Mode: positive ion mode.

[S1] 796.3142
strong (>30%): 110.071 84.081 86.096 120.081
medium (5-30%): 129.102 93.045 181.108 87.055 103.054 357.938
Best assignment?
By mass alone: 129.102 C6H13N2O+, 120.081 C8H10N+, 110.071 C5H8N3+, 103.054 C8H7+, 93.045 C5H5N2+, 87.055 C3H7N2O+, 86.096 C5H12N+, 84.081 C5H10N+. The spectrum may be mixed. RT 858 s. Energy setting: 50.

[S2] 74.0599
strong (>30%): 46.065 [C2H8N+ (CO lost)]
medium (5-30%): 74.060 [C3H8NO+ (precursor)]
weak (<5%): 56.049 [C3H6N+ (H2O lost)]
What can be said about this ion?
Tentatively Dimethylformamide, CN(C)C=O (C3H7NO, [M+H]+). The spectrum may be mixed. RT 858 s. Energy setting: 50.
Chance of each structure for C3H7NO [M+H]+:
Dimethylformamide, CN(C)C=O: 0.53
N-Methylacetamide, CNC(C)=O: 0.13
Aminoacetone, CC(=O)CN: 0.04
Propanamide, CCC(N)=O: 0.03
none of these: 0.27

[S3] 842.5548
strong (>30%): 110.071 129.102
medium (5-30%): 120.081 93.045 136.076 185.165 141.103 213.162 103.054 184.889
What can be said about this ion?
By mass alone: 136.076 C8H10NO+, 129.102 C6H13N2O+, 120.081 C8H10N+, 110.071 C5H8N3+, 103.054 C8H7+, 93.045 C5H5N2+. The spectrum may be mixed. RT 859 s. Energy setting: 50.

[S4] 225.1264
strong (>30%): 58.065 [C3H8N+ (C5H13NO3S lost)] 168.069 [C5H14NO3S+ (C3H7N lost)] 225.127 [C8H21N2O3S+ (precursor)]
medium (5-30%): 174.194 184.119 62.043
What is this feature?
Tentative composition C8H21N2O3S+. RT 853 s. Energy setting: 50.

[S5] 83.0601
strong (>30%): 42.034 [C2H4N+ (C2H3N lost)] 83.060 [C4H7N2+ (precursor)]
weak (<5%): 40.526 45.860 64.249
Annotation?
The ion is C4H7N2+. This scan alone may not settle the call. RT 854 s. Energy setting: 50.

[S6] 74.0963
strong (>30%): 74.096 [C4H12N+ (precursor)]
medium (5-30%): 46.065 [C2H8N+ (C2H4 lost)]
weak (<5%): 56.049
What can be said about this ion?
The ion is C4H12N+. Likely class: Organonitrogen compounds. RT 857 s. Energy setting: 50.

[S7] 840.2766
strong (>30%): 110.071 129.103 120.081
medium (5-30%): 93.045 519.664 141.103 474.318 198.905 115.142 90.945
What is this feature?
By mass alone: 129.103 C6H13N2O+, 120.081 C8H10N+, 110.071 C5H8N3+, 93.045 C5H5N2+. The spectrum may be mixed. RT 854 s. Energy setting: 50.

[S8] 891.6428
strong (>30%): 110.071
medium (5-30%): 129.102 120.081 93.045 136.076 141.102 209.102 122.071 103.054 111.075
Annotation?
By mass alone: 141.102 C7H13N2O+, 136.076 C8H10NO+, 129.102 C6H13N2O+, 122.071 C6H8N3+, 120.081 C8H10N+, 110.071 C5H8N3+, 103.054 C8H7+, 93.045 C5H5N2+. The spectrum may be mixed. RT 858 s. Energy setting: 50.

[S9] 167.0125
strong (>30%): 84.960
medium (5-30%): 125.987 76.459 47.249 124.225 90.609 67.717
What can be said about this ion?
Likely calcium adduct ion: CaC5H7N2O2+. This scan alone may not settle the call. RT 851 s. Energy setting: 50.

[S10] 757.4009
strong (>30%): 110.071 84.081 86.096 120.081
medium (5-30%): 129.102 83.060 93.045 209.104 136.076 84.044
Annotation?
By mass alone: 136.076 C8H10NO+, 129.102 C6H13N2O+, 120.081 C8H10N+, 110.071 C5H8N3+, 93.045 C5H5N2+, 86.096 C5H12N+, 84.081 C5H10N+, 84.044 C4H6NO+, 83.060 C4H7N2+. The spectrum may be mixed. RT 854 s. Energy setting: 50.

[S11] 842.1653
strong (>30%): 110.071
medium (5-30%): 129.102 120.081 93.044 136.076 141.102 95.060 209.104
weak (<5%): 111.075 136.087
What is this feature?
By mass alone: 141.102 C7H13N2O+, 136.076 C8H10NO+, 129.102 C6H13N2O+, 120.081 C8H10N+, 110.071 C5H8N3+, 95.060 C5H7N2+, 93.044 C5H5N2+. RT 858 s. Energy setting: 50.

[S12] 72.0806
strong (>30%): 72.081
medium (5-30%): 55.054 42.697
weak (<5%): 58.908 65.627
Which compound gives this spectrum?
The ion is C4H10N+. This scan alone may not settle the call. RT 859 s. Energy setting: 50.

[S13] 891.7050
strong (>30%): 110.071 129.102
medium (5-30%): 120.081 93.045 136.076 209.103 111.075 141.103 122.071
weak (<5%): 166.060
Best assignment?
By mass alone: 141.103 C7H13N2O+, 136.076 C8H10NO+, 129.102 C6H13N2O+, 122.071 C6H8N3+, 120.081 C8H10N+, 110.071 C5H8N3+, 93.045 C5H5N2+. RT 856 s. Energy setting: 50.

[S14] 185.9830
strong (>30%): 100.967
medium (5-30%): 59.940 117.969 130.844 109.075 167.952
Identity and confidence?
Likely inorganic or metal-containing ion. RT 858 s. Energy setting: 50.

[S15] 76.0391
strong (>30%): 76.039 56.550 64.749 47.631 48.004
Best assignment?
Tentative composition C2H6NO2+. This scan alone may not settle the call. Some main peaks are unassigned, so the spectrum may be mixed. RT 853 s. Energy setting: 50.

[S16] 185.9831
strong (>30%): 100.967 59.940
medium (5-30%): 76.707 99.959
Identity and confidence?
Likely inorganic or metal-containing ion. RT 853 s. Energy setting: 50.

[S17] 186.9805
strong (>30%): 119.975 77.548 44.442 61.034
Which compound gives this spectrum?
Likely inorganic or metal-containing ion. This scan alone may not settle the call. RT 855 s. Energy setting: 50.

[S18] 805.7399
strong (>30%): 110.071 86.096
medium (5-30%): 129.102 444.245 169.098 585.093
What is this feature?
By mass alone: 129.102 C6H13N2O+, 110.071 C5H8N3+, 86.096 C5H12N+. The spectrum may be mixed. RT 856 s. Energy setting: 50.

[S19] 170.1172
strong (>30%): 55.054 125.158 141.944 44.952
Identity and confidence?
The ion is C9H16NO2+. Some main peaks are unassigned, so the spectrum may be mixed. RT 853 s. Energy setting: 50.

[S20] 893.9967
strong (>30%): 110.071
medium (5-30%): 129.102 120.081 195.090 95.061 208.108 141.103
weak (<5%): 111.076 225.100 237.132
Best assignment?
By mass alone: 129.102 C6H13N2O+, 120.081 C8H10N+, 110.071 C5H8N3+. The spectrum may be mixed. RT 852 s. Energy setting: 50.

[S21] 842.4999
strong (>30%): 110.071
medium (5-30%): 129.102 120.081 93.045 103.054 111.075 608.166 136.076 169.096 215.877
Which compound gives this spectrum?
By mass alone: 136.076 C8H10NO+, 129.102 C6H13N2O+, 120.081 C8H10N+, 110.071 C5H8N3+, 103.054 C8H7+, 93.045 C5H5N2+. The spectrum may be mixed. RT 854 s. Energy setting: 50.

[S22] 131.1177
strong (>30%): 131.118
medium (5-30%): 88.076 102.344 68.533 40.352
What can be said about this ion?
The ion is C6H15N2O+. This scan alone may not settle the call. RT 854 s. Energy setting: 50.

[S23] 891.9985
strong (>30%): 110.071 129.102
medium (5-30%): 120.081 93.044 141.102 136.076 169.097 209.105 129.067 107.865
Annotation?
By mass alone: 169.097 C8H13N2O2+, 141.102 C7H13N2O+, 136.076 C8H10NO+, 129.102 C6H13N2O+, 120.081 C8H10N+, 110.071 C5H8N3+, 93.044 C5H5N2+. The spectrum may be mixed. RT 853 s. Energy setting: 50.

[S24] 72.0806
strong (>30%): 72.081 [C4H10N+ (precursor)] 55.054 [C4H7+ (NH3 lost)]
medium (5-30%): 44.049 [C2H6N+ (C2H4 lost)] 43.563 56.622
Identity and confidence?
C4H10N+; most likely C4H9N as [M+H]+. No structure assigned. RT 854 s. Energy setting: 50.
Chance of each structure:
Pyrrolidine, C1CCNC1 as [M+H]+: 0.22
1-aminobutan-2-ol, CCC(O)CN as [M+H-H2O]+: 0.03
none of these: 0.75

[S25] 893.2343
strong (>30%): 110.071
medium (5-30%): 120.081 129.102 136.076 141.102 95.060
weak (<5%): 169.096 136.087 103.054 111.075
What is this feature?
By mass alone: 141.102 C7H13N2O+, 136.076 C8H10NO+, 129.102 C6H13N2O+, 120.081 C8H10N+, 110.071 C5H8N3+, 95.060 C5H7N2+. The spectrum may be mixed. RT 853 s. Energy setting: 50.

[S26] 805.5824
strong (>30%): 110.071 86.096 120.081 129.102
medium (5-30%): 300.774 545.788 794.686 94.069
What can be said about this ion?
By mass alone: 129.102 C6H13N2O+, 120.081 C8H10N+, 110.071 C5H8N3+, 86.096 C5H12N+. The spectrum may be mixed. RT 857 s. Energy setting: 50.

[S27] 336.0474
strong (>30%): 124.039 [C6H6NO2+ (*[n+]1cccc(C(=O)[O-])c1)] 97.028 [C5H5O2+]
medium (5-30%): 228.426 80.703 185.658 140.265 203.934 65.229
Best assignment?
nicotinate mononucleotide, O=C([O-])c1ccc[n+](C2OC(COP(=O)(O)O)C(O)C2O)c1; C11H14NO9P, [M+H]+. No standard was run. RT 854 s. Energy setting: 50.
Chance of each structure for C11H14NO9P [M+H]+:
nicotinate mononucleotide, O=C([O-])c1ccc[n+](C2OC(COP(=O)(O)O)C(O)C2O)c1: 0.95
none of these: 0.05

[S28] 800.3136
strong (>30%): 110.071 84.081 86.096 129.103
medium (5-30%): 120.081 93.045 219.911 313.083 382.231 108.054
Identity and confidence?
By mass alone: 120.081 C8H10N+, 110.071 C5H8N3+, 93.045 C5H5N2+, 86.096 C5H12N+, 84.081 C5H10N+. The spectrum may be mixed. RT 855 s. Energy setting: 50.

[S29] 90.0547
strong (>30%): 44.049 [C2H6N+ (CH2O2 lost)] 72.081
medium (5-30%): 51.746
What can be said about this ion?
Tentatively Alanine, CC(N)C(=O)O (C3H7NO2, [M+H]+). Likely class: Carboxylic acids and derivatives. RT 856 s. Energy setting: 50.
Chance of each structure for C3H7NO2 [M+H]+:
Alanine, CC(N)C(=O)O: 0.51
Sarcosine, CNCC(=O)O: 0.13
none of these: 0.36

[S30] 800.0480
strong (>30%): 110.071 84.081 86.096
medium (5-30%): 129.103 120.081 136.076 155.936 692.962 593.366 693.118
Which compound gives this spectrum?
By mass alone: 136.076 C8H10NO+, 110.071 C5H8N3+, 86.096 C5H12N+, 84.081 C5H10N+. The spectrum may be mixed. RT 852 s. Energy setting: 50.

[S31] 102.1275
strong (>30%): 102.128 [C6H16N+ (precursor)]
medium (5-30%): 74.096 [C4H12N+ (C2H4 lost)] 58.065 [C3H8N+ (C3H8 lost)]
Identity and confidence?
C6H16N+; most likely C6H15N as [M+H]+. No structure assigned. Likely class: Organonitrogen compounds. RT 852 s. Energy setting: 50.
Chance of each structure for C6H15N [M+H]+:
Triethylamine, CCN(CC)CC: 0.50
none of these: 0.50

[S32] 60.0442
strong (>30%): 60.044 [C2H6NO+ (precursor)] 43.018 [C2H3O+ (NH3 lost)]
weak (<5%): 42.034 [C2H4N+ (H2O lost)]
What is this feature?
The ion is C2H6NO+. Likely class: Carboximidic acids and derivatives. RT 852 s. Energy setting: 50.

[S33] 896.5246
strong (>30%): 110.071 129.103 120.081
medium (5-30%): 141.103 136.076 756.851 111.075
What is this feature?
By mass alone: 141.103 C7H13N2O+, 136.076 C8H10NO+, 129.103 C6H13N2O+, 120.081 C8H10N+, 110.071 C5H8N3+. The spectrum may be mixed. RT 853 s. Energy setting: 50.

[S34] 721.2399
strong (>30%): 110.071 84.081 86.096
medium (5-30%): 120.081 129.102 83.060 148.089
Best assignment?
By mass alone: 129.102 C6H13N2O+, 120.081 C8H10N+, 110.071 C5H8N3+, 86.096 C5H12N+, 84.081 C5H10N+, 83.060 C4H7N2+. The spectrum may be mixed. RT 855 s. Energy setting: 50.

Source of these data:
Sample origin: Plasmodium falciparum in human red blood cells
MS platform: Thermo Orbitrap Exploris 240
Treatment: vehicle (DMSO)
Strain: PfD7-GFP
Health: infected
Material: red blood cells
Time: 12 h
Sample: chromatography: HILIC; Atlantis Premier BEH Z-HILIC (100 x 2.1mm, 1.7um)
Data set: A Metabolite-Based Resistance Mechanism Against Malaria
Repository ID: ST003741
